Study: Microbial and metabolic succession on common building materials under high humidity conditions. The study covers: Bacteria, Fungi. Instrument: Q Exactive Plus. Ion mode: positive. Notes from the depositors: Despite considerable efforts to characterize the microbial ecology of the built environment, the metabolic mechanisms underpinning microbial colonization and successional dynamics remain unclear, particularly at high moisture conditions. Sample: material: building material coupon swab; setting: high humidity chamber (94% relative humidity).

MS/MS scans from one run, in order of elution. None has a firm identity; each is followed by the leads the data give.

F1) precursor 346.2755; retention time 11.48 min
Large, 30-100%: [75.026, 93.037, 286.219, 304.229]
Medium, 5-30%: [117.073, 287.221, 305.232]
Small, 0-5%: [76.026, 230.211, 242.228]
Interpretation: Formula candidates: C19H40NO2S+ (score 0.19, explains 79%). Neutral losses: C3H6 to 304.229.

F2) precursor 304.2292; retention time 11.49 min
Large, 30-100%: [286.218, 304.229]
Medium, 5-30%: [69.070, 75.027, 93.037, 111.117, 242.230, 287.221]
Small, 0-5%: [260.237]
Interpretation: Formula candidates: C16H34NO2S+ (score 0.59, explains 75%). Top candidate: [M+H]+ of C16H33NO2S. If C16H34NO2S+: fragment formulas: 286.218 C16H32NOS+, 111.117 C8H15+, 93.037 C3H9OS+, 75.027 C3H7S+, 69.070 C5H9+. Neutral losses: H2O to 286.218.

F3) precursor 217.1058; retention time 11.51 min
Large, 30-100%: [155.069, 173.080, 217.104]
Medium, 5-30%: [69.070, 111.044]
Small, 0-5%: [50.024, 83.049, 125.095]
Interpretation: Small ions: 111.044 C6H7O2+, 83.049 C5H7O+, 69.070 C5H9+.

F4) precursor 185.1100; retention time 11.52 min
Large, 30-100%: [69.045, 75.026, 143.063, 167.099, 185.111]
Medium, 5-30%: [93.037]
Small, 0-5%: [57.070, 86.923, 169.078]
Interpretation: Neutral losses: H2O to 167.099, C3H6 to 143.063. Small ions: 69.045 C3H5N2+.

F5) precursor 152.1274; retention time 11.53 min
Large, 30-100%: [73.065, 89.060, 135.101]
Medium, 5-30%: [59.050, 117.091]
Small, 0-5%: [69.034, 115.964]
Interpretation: Likely 2-(2-Ethoxyethoxy)ethanol, CCOCCOCCO (C6H14O3, [M+NH4]+).
Structure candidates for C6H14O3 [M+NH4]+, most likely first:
2-(2-Ethoxyethoxy)ethanol, CCOCCOCCO 0.81
other 0.19
Fragment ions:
59.050 C3H7O+
73.065 C4H9O+ from *CCOCC
89.060 C4H9O2+
117.091 C6H13O2+
135.101 C6H15O3+

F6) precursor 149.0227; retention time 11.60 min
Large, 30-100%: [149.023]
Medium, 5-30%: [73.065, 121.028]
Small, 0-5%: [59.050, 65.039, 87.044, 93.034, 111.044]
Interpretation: Ion formula C8H5O3+; adduct and structure open.

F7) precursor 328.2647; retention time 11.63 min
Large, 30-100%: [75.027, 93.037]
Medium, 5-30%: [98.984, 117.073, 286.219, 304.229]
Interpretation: Formula candidates: C19H38NOS+ (score 0.31, explains 70%). Neutral losses: C3H6 to 286.219.

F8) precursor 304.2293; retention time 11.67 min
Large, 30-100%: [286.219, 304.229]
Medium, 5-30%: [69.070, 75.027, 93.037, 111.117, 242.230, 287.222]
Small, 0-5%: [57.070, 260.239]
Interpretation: Formula candidates: C16H34NO2S+ (score 0.59, explains 72%). Top candidate: [M+H]+ of C16H33NO2S. If C16H34NO2S+: peaks explained: 286.219 C16H32NOS+, 260.239 C15H34NS+, 111.117 C8H15+, 93.037 C3H9OS+, 75.027 C3H7S+, 69.070 C5H9+. Neutral losses: H2O to 286.219.

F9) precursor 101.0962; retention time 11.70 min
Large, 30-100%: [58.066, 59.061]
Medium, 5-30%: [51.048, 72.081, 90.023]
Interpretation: Tentative composition C6H13O+. Possibly formed in the source. Much of the strong signal is not assigned to this ion.

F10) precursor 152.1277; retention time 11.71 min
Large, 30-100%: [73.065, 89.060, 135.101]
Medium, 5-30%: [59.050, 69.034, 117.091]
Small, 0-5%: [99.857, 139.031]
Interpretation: Likely 2-(2-Ethoxyethoxy)ethanol, CCOCCOCCO (C6H14O3, [M+NH4]+).
Structure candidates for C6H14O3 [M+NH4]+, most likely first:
2-(2-Ethoxyethoxy)ethanol, CCOCCOCCO 0.81
other 0.19
Fragment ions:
59.050 C3H7O+
69.034 C4H5O+
73.065 C4H9O+ from *CCOCC
89.060 C4H9O2+
117.091 C6H13O2+
135.101 C6H15O3+

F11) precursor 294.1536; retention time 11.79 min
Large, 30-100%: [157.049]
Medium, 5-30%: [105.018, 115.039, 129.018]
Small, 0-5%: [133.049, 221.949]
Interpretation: Likely Triethyl citrate, CCOC(=O)CC(O)(CC(=O)OCC)C(=O)OCC (C12H20O7, [M+NH4]+).
Structure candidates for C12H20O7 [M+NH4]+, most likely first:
Triethyl citrate, CCOC(=O)CC(O)(CC(=O)OCC)C(=O)OCC 0.88
other 0.12
Fragment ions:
105.018 C3H5O4+
115.039 C5H7O3+
129.018 C5H5O4+
157.049 C7H9O4+

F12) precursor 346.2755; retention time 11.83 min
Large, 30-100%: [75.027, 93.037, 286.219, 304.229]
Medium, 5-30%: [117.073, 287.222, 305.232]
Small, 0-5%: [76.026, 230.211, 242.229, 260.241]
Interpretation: Formula candidates: C19H40NO2S+ (score 0.20, explains 80%). Neutral losses: C3H6 to 304.229.

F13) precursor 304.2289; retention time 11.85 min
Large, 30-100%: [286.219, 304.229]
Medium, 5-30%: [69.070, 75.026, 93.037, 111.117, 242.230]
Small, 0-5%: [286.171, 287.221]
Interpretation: Formula candidates: C16H34NO2S+ (score 0.59, explains 80%). Top candidate: [M+H]+ of C16H33NO2S. If C16H34NO2S+: peaks explained: 286.219 C16H32NOS+, 111.117 C8H15+, 93.037 C3H9OS+, 75.026 C3H7S+, 69.070 C5H9+. Neutral losses: H2O to 286.219.

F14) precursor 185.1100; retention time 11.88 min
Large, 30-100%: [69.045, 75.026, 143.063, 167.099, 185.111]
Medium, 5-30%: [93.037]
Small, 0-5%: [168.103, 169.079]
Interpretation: Neutral losses: H2O to 167.099, C3H6 to 143.063. Small ions: 69.045 C3H5N2+.

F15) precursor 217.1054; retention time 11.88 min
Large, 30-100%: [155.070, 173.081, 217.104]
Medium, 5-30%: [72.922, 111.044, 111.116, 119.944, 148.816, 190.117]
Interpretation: Formula candidates: C10H17O5+ (score 0.37, explains 65%). Small ions: 155.070 C8H11O3+, 111.116 C8H15+.
